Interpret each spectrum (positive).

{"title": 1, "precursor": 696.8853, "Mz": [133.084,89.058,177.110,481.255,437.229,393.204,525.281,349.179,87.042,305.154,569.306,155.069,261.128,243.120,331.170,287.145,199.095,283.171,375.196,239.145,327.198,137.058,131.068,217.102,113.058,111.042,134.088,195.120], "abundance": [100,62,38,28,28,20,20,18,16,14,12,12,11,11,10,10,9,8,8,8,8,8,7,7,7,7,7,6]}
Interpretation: Fragments with one fitting formula: 89.058 C4H9O2+, 87.042 C4H7O2+. Possible markers: 89.058 (polyethylene glycol unit). No formula scored well. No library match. Retention 3.9 min.

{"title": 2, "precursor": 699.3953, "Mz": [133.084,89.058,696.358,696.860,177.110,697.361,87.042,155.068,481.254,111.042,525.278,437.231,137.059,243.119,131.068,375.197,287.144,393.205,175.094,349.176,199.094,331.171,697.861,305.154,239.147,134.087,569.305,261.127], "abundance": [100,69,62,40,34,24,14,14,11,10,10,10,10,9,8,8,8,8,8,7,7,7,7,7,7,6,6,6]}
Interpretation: Fragments with one fitting formula: 89.058 C4H9O2+, 87.042 C4H7O2+. Possible markers: 89.058 (polyethylene glycol unit). No formula scored well. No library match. Retention 4.0 min.

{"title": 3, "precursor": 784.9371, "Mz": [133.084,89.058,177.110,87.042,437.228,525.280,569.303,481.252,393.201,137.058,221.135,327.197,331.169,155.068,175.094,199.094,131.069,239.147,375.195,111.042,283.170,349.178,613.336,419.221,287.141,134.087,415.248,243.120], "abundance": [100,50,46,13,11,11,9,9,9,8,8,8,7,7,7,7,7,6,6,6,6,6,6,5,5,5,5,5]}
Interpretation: Fragments with one fitting formula: 89.058 C4H9O2+, 87.042 C4H7O2+. Possible markers: 89.058 (polyethylene glycol unit). No formula scored well. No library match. Retention 4.1 min.

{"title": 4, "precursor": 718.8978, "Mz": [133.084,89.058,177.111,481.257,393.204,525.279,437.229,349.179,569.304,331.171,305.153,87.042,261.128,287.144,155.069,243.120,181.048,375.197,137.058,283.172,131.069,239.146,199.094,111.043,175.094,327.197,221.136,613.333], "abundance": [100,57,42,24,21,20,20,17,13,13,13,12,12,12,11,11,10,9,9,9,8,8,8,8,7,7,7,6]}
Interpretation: Fragments with one fitting formula: 89.058 C4H9O2+, 87.042 C4H7O2+. Possible markers: 89.058 (polyethylene glycol unit). No formula scored well. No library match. Retention 4.0 min.

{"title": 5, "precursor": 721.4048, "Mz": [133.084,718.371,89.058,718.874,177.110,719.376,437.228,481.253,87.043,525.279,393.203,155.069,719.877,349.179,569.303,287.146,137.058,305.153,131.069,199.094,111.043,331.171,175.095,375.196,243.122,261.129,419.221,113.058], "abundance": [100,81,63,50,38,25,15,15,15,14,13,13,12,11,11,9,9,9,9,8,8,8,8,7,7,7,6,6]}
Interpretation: Fragments with one fitting formula: 89.058 C4H9O2+, 87.043 C4H7O2+. Possible markers: 89.058 (polyethylene glycol unit). No formula scored well. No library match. Retention 4.0 min.

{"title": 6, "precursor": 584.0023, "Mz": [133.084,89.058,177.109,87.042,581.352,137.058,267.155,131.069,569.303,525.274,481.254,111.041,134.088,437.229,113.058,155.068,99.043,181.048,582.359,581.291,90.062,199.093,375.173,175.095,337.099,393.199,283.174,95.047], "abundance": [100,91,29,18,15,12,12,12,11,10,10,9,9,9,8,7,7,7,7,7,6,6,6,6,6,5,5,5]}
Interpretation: Fragments with one fitting formula: 87.042 C4H7O2+. No formula scored well. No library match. Retention 4.2 min.

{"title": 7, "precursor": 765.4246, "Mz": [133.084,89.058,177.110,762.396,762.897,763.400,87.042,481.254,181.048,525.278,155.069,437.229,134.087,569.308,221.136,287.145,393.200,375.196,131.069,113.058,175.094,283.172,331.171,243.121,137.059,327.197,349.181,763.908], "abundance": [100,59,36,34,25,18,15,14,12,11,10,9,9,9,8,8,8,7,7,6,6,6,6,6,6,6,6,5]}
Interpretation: Fragments with one fitting formula: 89.058 C4H9O2+, 87.042 C4H7O2+. Possible markers: 89.058 (polyethylene glycol unit). No formula scored well. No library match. Retention 4.1 min.

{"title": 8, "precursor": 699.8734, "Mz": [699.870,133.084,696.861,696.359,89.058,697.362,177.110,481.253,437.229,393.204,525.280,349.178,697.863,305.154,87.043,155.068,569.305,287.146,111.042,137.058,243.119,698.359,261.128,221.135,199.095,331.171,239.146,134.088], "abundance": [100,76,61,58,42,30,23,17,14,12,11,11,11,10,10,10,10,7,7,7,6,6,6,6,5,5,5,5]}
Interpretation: Fragments with one fitting formula: 89.058 C4H9O2+, 87.043 C4H7O2+. Possible markers: 89.058 (polyethylene glycol unit). No formula scored well. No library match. Retention 4.0 min.

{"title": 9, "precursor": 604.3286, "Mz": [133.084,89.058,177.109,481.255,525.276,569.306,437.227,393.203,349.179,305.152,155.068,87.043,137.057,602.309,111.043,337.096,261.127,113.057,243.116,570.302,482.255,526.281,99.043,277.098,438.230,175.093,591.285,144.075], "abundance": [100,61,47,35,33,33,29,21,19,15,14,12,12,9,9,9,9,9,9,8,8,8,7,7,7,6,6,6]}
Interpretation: Fragments with one fitting formula: 89.058 C4H9O2+, 87.043 C4H7O2+. Possible markers: 89.058 (polyethylene glycol unit). No formula scored well. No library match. Retention 4.2 min.

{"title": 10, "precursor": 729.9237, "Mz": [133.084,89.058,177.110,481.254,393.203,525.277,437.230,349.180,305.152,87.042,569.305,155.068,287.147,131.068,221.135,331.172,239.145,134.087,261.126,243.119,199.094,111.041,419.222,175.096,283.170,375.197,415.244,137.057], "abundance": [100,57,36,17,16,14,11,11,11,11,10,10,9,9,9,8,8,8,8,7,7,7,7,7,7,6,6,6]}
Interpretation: Fragments with one fitting formula: 89.058 C4H9O2+, 87.042 C4H7O2+. Possible markers: 89.058 (polyethylene glycol unit). No formula scored well. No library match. Retention 4.0 min.

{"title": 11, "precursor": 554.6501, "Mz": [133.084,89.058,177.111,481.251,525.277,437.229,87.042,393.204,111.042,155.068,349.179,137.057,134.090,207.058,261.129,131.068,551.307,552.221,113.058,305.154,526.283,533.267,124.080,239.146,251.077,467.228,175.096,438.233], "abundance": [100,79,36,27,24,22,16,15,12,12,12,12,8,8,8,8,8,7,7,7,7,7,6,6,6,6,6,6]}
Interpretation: Fragments with one fitting formula: 89.058 C4H9O2+, 87.042 C4H7O2+. Possible markers: 89.058 (polyethylene glycol unit). No formula scored well. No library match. Retention 4.1 min.

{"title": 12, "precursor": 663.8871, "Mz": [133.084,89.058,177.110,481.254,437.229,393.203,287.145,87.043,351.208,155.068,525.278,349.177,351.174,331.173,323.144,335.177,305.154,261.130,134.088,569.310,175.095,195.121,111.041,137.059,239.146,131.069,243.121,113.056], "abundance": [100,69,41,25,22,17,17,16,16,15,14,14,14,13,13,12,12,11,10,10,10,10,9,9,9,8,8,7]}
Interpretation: Fragments with one fitting formula: 89.058 C4H9O2+, 87.043 C4H7O2+. Possible markers: 89.058 (polyethylene glycol unit). No formula scored well. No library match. Retention 3.9 min.

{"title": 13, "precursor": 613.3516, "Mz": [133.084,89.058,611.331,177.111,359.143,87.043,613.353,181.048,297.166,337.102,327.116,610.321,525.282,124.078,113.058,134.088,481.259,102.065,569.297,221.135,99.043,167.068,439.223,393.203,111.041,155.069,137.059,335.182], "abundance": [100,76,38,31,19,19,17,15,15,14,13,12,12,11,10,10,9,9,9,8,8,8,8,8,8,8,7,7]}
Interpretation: Fragments with one fitting formula: 87.043 C4H7O2+. No formula scored well. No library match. Retention 4.3 min.

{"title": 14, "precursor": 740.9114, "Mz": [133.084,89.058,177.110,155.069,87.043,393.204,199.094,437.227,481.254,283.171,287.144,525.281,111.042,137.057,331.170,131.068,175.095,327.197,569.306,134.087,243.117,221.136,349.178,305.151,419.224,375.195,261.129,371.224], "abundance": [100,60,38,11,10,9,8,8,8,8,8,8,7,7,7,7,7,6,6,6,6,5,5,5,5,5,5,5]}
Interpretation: Fragments with one fitting formula: 89.058 C4H9O2+, 87.043 C4H7O2+. Possible markers: 89.058 (polyethylene glycol unit). No formula scored well. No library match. Retention 4.0 min.

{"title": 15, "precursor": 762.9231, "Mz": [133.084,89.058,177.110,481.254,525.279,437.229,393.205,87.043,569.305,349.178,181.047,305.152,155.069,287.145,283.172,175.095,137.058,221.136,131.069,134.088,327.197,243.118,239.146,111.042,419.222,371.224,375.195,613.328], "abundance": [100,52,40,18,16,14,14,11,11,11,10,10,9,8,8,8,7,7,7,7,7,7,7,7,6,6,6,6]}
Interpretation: Fragments with one fitting formula: 89.058 C4H9O2+, 87.043 C4H7O2+. Possible markers: 89.058 (polyethylene glycol unit). No formula scored well. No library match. Retention 4.0 min.

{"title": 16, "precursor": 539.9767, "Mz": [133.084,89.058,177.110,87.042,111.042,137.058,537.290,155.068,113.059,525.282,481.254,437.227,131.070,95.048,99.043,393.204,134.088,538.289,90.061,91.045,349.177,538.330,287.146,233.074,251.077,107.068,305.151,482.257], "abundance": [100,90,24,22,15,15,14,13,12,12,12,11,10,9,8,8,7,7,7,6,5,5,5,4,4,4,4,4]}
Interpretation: Fragments with one fitting formula: 89.058 C4H9O2+, 87.042 C4H7O2+. Possible markers: 89.058 (polyethylene glycol unit). No formula scored well. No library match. Retention 4.1 min.

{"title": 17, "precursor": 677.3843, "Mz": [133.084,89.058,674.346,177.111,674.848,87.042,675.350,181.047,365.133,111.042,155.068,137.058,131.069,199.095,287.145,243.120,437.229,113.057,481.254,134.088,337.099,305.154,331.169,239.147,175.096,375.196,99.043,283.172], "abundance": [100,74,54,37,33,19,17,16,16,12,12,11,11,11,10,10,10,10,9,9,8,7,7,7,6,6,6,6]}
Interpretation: Fragments with one fitting formula: 89.058 C4H9O2+, 87.042 C4H7O2+. Possible markers: 89.058 (polyethylene glycol unit). No formula scored well. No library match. Retention 3.9 min.

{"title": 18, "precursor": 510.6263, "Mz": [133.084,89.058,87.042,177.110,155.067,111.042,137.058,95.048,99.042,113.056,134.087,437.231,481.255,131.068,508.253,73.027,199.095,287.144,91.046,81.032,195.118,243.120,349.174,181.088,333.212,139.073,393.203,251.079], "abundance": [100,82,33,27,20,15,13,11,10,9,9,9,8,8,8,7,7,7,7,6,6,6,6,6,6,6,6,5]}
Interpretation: Fragments with one fitting formula: 89.058 C4H9O2+, 73.027 C3H5O2+. Possible markers: 89.058 (polyethylene glycol unit). No formula scored well. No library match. Retention 4.1 min.

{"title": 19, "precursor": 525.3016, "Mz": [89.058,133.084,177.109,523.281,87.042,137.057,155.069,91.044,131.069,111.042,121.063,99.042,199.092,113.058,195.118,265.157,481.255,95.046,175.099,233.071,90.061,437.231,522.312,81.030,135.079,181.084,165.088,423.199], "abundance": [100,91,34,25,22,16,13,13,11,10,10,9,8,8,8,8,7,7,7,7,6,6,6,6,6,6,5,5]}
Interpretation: Fragments with one fitting formula: 89.058 C4H9O2+, 87.042 C4H7O2+. Possible markers: 89.058 (polyethylene glycol unit). No formula scored well. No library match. Retention 4.1 min.

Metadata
Species: Homo sapiens
Mass spectrometer: maXis
Preparation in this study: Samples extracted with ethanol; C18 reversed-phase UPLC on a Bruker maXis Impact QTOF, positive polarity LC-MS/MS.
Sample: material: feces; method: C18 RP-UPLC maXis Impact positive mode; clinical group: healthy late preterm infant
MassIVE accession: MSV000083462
